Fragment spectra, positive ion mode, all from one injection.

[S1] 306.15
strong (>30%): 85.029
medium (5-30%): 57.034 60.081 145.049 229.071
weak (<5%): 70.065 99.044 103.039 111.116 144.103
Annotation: Small ions: 85.029 C4H5O2+, 60.081 C3H10N+, 57.034 C3H5O+. Elutes at 662 s.

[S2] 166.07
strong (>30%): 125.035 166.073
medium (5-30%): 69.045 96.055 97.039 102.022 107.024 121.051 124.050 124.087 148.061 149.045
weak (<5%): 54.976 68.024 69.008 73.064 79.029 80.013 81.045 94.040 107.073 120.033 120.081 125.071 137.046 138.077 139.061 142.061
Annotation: Small ions: 149.045 C6H5N4O+, 138.077 C5H8N5+, 107.024 C5H3N2O+, 97.039 C4H5N2O+, 69.045 C3H5N2+. Elutes at 662 s.

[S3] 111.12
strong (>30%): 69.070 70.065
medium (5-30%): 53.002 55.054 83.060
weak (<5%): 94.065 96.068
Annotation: No confident match or formula. Elutes at 662 s.

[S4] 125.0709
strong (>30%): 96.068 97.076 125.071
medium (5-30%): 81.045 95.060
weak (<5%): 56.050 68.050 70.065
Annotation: Small ions: 97.076 C5H9N2+, 95.060 C5H7N2+, 81.045 C4H5N2+. Elutes at 663 s.

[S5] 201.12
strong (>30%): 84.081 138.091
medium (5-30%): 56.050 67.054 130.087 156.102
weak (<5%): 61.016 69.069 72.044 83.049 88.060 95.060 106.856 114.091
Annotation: No confident match or formula. Elutes at 663 s.

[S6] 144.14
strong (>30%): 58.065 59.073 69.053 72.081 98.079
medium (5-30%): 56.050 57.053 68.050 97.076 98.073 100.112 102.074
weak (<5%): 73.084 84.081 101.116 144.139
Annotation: Small ions: 72.081 C4H10N+, 58.065 C3H8N+. Elutes at 663 s.

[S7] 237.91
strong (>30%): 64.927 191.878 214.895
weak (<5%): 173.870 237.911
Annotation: Reads as inorganic or metal-containing ion. Confidence 0.80. Elutes at 663 s.

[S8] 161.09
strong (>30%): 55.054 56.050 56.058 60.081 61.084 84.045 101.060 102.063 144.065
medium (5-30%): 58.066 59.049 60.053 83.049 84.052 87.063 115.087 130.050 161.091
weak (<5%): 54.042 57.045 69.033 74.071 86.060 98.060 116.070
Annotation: Small ions: 144.065 C6H10NO3+, 60.081 C3H10N+. Elutes at 664 s.

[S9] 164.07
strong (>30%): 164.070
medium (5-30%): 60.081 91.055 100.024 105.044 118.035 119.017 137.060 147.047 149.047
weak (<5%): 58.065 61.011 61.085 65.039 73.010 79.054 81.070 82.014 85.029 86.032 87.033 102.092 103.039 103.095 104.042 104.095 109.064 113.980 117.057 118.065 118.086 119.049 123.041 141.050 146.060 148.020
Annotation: Small ions: 118.065 C8H8N+, 109.064 C7H9O+, 91.055 C7H7+, 85.029 C4H5O2+, 60.081 C3H10N+. Elutes at 664 s.

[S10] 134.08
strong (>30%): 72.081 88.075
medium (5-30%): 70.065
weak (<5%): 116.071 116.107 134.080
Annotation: Small ions: 88.075 C4H10NO+, 72.081 C4H10N+, 70.065 C4H8N+. Elutes at 665 s.

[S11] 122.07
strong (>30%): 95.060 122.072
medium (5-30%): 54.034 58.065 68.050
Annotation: Small ions: 95.060 C5H7N2+, 68.050 C4H6N+, 58.065 C3H8N+, 54.034 C3H4N+. Elutes at 666 s.

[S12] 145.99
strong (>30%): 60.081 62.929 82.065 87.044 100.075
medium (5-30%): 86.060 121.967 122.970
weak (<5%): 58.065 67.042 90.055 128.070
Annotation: Reads as inorganic or metal-containing ion. A better scan would help confirm this. Confidence 0.78. Elutes at 666 s.

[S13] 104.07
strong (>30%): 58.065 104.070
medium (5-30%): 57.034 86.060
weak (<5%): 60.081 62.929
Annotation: Small ions: 86.060 C4H8NO+, 58.065 C3H8N+, 57.034 C3H5O+. Elutes at 667 s.

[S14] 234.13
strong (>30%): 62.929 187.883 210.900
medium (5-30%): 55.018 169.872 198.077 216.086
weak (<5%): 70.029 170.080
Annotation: Reads as inorganic or metal-containing ion. Confidence 0.80. Elutes at 668 s.

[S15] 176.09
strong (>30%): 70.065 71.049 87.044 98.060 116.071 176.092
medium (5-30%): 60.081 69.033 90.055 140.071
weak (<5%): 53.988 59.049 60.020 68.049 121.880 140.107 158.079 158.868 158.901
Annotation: Small ions: 116.071 C5H10NO2+, 98.060 C5H8NO+, 90.055 C3H8NO2+, 87.044 C4H7O2+, 71.049 C4H7O+, 70.065 C4H8N+, 69.033 C4H5O+, 60.081 C3H10N+. Elutes at 668 s.

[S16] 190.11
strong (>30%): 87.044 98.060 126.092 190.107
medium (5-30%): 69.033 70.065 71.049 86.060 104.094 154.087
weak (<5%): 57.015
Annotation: Small ions: 70.065 C4H8N+. Elutes at 669 s.

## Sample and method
Species: Homo sapiens
MS platform: Q Exactive
This injection: method: pHILIC, Q Exactive, positive mode MS/MS; extract: chloroform/methanol/water (1:3:1); smoking: NonSmoker; clinical group: resistant hypertension patients; material: urine
Study: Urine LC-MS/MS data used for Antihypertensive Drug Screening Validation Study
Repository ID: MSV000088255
